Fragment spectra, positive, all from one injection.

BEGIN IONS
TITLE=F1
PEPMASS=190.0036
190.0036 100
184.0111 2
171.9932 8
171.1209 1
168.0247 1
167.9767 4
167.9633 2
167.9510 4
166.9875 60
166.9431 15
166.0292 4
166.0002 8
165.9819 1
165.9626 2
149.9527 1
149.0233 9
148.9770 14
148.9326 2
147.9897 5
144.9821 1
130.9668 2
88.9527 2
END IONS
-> Reads as inorganic or metal-containing ion. Energy setting: 10.

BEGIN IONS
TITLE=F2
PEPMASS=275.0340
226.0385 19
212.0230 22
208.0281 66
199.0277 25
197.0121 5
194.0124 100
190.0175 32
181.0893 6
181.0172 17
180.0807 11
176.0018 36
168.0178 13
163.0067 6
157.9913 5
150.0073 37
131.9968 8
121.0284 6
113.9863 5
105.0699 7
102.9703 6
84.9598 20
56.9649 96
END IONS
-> Probably not a sample metabolite as such: calcium adduct ion, CaC11H11N2O4+. Energy setting: 50.

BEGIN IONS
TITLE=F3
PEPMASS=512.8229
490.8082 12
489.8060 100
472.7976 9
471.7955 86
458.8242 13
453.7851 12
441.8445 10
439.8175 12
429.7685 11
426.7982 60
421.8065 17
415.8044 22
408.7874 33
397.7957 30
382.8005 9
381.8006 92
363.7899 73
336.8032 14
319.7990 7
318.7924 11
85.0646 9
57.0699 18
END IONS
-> Reads as inorganic or metal-containing ion. Energy setting: 25.

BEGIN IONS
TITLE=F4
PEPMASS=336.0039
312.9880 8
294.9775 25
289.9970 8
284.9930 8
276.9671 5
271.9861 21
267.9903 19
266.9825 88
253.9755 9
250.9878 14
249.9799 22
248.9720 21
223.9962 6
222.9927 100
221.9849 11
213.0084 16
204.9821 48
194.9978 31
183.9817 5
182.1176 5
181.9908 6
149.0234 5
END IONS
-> Reads as metal adduct ion. Energy setting: 25.

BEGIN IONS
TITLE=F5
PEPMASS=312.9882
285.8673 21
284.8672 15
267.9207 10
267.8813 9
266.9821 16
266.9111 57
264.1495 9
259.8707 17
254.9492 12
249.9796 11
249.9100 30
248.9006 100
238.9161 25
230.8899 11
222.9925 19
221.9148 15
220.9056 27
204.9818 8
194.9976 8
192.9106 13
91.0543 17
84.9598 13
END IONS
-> Reads as inorganic or metal-containing ion. Energy setting: 25.

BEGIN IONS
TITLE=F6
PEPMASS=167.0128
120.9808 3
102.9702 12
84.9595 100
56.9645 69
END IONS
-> Probably not a sample metabolite as such: calcium adduct ion, CaC5H7N2O2+. Energy setting: 50.

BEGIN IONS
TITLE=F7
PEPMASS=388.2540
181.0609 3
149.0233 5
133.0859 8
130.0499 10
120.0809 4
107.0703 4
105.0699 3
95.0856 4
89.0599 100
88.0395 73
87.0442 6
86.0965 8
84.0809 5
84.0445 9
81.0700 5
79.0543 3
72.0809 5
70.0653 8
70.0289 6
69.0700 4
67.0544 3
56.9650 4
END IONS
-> Tentative composition C16H38NO9+. Energy setting: 50.
Fragment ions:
  69.0700: C5H9+
  81.0700: C6H9+
  87.0442: C4H7O2+
  89.0599: C4H9O2+
  95.0856: C7H11+
  107.0703: C4H11O3+
  133.0859: C6H13O3+
  149.0233: C8H5O3+

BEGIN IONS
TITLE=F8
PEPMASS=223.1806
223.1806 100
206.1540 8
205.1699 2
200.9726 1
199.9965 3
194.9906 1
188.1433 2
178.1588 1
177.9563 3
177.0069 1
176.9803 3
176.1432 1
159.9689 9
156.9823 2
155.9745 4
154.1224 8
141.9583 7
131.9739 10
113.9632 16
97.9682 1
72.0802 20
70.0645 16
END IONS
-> Tentative composition C13H23N2O+. Energy setting: 25.
Fragment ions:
  70.0645: C4H8N+
  72.0802: C4H10N+
  154.1224: C9H16NO+ (C4H7N lost)
  176.1432: C12H18N+ (CH5NO lost)
  178.1588: C12H20N+ (CH3NO lost)
  188.1433: C13H18N+ (H2O + NH3 lost)
  205.1699: C13H21N2+ (H2O lost)
  206.1540: C13H20NO+ (NH3 lost)
  223.1806: precursor

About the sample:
Species named by the depositors: Homo sapiens
Data set: Recurrent unidentified spectra of human plasma (consensus spectra)
